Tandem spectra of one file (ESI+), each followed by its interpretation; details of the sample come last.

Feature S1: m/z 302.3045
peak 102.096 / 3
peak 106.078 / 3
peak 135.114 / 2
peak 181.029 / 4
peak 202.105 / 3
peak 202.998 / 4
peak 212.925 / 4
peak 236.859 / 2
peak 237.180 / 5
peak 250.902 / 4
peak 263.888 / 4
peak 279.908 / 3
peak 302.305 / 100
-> Tentative composition C18H40NO2+. RT 4.3 min.

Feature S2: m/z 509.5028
peak 226.215 / 22 "C14H28NO+"
peak 243.239 / 12
peak 253.261 / 24
peak 254.248 / 58 "C16H32NO+"
peak 255.251 / 26
peak 271.274 / 43 "C16H35N2O+"
peak 281.293 / 35 "C18H37N2+"
peak 282.279 / 100 "C18H36NO+"
peak 283.259 / 9
peak 299.304 / 19 "C18H39N2O+"
peak 309.324 / 11 "C20H41N2+"
peak 310.306 / 22
peak 506.493 / 9
peak 509.504 / 66 "precursor"
-> Likely formula C32H64N2O2 ([M+H]+, ion C32H65N2O2+). This scan alone may not settle the call. RT 8.6 min.
Candidates for C32H64N2O2 [M+H]+, with the chance of each: N-[2-(tetradecanoylamino)ethyl]hexadecanamide, CCCCCCCCCCCCCCCC(=O)NCCNC(=O)CCCCCCCCCCCCC: 0.45; something else: 0.55

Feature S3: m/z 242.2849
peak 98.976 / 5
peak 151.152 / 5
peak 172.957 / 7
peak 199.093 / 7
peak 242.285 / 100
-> Tentative composition C16H36N+. RT 4.7 min.

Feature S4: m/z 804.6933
peak 175.132 / 2
peak 267.267 / 2
peak 283.263 / 99 "C18H35O2+"
peak 284.267 / 13
peak 311.293 / 100 "C20H39O2+"
peak 312.297 / 17
peak 313.301 / 4
peak 443.375 / 3
peak 525.371 / 3
peak 527.373 / 2
peak 787.661 / 2
peak 801.600 / 2
peak 802.570 / 2
peak 804.691 / 47 "precursor"
-> Tentatively CCCCCCCCCCCCCCCCCC(=O)OCCOCCOCCOCCOCCOCCOC(=O)CCCCCCCCCCCCCCC or a related isomer (C46H90O9, [M+NH4]+). RT 8.0 min.
Candidates for C46H90O9 [M+NH4]+, with the chance of each: CCCCCCCCCCCCCCCCCC(=O)OCCOCCOCCOCCOCCOCCOC(=O)CCCCCCCCCCCCCCC: 0.43; something else: 0.57

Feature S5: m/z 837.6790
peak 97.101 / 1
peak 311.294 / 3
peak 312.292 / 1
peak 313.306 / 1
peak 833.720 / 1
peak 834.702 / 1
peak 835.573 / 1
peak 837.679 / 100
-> Tentative composition C48H94NaO9+. RT 9.6 min.

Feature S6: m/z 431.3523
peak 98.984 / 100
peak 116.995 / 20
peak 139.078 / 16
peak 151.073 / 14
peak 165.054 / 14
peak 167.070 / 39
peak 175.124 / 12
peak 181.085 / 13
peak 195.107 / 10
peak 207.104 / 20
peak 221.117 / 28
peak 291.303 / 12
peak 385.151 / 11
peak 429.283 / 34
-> Tentative composition C28H47O3+. Much of the strong signal is not assigned to this ion. RT 7.8 min.

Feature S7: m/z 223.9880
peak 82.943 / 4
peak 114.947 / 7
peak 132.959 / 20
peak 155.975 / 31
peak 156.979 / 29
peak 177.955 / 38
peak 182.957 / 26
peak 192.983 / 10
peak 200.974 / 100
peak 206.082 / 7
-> Likely inorganic or metal-containing ion. RT 12.2 min.

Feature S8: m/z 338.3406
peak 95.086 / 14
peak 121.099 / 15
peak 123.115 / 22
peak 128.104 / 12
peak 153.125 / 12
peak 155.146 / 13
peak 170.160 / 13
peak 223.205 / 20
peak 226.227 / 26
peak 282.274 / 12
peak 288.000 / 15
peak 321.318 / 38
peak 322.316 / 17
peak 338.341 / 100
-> Tentative composition C22H44NO+. RT 6.6 min.

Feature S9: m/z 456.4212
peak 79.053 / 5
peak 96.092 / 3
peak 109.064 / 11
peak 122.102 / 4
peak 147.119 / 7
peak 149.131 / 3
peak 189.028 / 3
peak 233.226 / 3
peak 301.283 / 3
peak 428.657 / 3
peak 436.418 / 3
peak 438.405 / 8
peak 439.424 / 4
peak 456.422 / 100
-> Formula: undetermined. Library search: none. RT 7.4 min.

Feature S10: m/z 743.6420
peak 95.085 / 2
peak 111.116 / 1
peak 117.093 / 1
peak 175.132 / 1
peak 283.263 / 85 "C18H35O2+"
peak 284.269 / 14
peak 311.293 / 100 "C20H39O2+"
peak 312.296 / 21
peak 313.302 / 3
peak 339.328 / 2
peak 740.707 / 1
-> Tentative composition C44H87O8+. RT 8.9 min.
Candidates for C44H86O8 [M+H]+, with the chance of each: CCCCCCCCCCCCCCCCCC(=O)OCCOCCOCCOCCOCCOC(=O)CCCCCCCCCCCCCCC: 0.45; something else: 0.55

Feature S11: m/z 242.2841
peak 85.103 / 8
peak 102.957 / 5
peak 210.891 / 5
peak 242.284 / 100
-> Composition C16H36N+; not identified further. RT 4.1 min.

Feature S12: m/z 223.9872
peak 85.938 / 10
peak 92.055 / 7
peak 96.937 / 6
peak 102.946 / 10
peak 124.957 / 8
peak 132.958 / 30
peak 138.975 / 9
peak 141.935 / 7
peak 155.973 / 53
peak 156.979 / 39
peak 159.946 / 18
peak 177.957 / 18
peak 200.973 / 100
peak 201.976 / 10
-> Likely inorganic or metal-containing ion. RT 10.1 min.

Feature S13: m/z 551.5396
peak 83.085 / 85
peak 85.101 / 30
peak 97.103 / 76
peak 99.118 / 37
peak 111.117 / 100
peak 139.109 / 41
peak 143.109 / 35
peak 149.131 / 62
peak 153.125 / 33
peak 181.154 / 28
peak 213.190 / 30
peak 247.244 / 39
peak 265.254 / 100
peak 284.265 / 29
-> Tentative composition C36H71O3+. RT 8.9 min.

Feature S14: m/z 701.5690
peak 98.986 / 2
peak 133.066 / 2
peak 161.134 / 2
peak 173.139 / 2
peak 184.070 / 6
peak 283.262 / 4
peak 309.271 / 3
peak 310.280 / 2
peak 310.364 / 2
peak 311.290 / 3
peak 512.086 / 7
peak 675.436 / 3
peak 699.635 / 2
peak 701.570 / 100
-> Formula: undetermined. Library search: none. RT 8.4 min.

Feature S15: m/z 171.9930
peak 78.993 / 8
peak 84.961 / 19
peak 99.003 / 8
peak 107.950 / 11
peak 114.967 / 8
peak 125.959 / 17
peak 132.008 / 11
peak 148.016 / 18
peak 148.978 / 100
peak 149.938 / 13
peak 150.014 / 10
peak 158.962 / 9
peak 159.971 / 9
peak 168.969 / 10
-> Likely inorganic or metal-containing ion. RT 12.9 min.

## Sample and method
Source: Homo sapiens
Acquired on: maXis
Method: maXis QTOF LC-MS
Project: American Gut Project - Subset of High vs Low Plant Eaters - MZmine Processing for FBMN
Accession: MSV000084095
